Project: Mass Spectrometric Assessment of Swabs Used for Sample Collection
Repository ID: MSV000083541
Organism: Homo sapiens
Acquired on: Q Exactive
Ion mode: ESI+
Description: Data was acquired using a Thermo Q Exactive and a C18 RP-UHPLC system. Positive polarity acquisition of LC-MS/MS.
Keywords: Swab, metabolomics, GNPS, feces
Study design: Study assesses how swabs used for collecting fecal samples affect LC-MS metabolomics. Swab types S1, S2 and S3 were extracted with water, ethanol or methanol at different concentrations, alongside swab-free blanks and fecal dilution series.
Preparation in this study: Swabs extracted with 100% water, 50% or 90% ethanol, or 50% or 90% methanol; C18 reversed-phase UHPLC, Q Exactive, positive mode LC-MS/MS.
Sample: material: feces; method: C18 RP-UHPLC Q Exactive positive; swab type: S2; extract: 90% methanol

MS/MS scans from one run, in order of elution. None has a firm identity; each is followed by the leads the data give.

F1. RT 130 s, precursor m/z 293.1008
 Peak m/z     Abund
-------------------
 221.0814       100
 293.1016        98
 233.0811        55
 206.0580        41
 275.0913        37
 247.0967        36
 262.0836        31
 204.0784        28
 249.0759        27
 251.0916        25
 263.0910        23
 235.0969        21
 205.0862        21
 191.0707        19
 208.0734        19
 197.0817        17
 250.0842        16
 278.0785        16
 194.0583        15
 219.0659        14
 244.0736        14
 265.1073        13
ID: Precursor loses H2O to 275.0913, C2H2O to 251.0916, CH2O2 to 247.0967, C2H4O2 to 233.0811.

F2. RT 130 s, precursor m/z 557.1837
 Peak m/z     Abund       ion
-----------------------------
 557.1844       100 precursor
 329.0869        12 C14H17O9+
 189.0527        11 C9H10NaO3+
 495.1836        10 C22H32NaO11+ loss of CH2O3
 413.1403         9
 185.0423         8 C6H10NaO5+
 250.0821         7 C11H15NaO5+•
 133.1007         7 C10H13+
  86.0644         6
  50.9897         5
ID: Best ion formula, uncertain: C23H34NaO14+. Estimated probability 0.85.

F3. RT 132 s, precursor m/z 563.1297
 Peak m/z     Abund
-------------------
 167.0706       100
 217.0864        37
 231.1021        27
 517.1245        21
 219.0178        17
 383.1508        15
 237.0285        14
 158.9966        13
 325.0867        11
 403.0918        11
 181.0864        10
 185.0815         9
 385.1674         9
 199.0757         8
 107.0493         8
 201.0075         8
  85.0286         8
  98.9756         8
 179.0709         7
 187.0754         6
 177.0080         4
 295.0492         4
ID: Precursor loses CH2O2 to 517.1245. Small ions: 107.0493 C7H7O+, 85.0286 C4H5O2+.
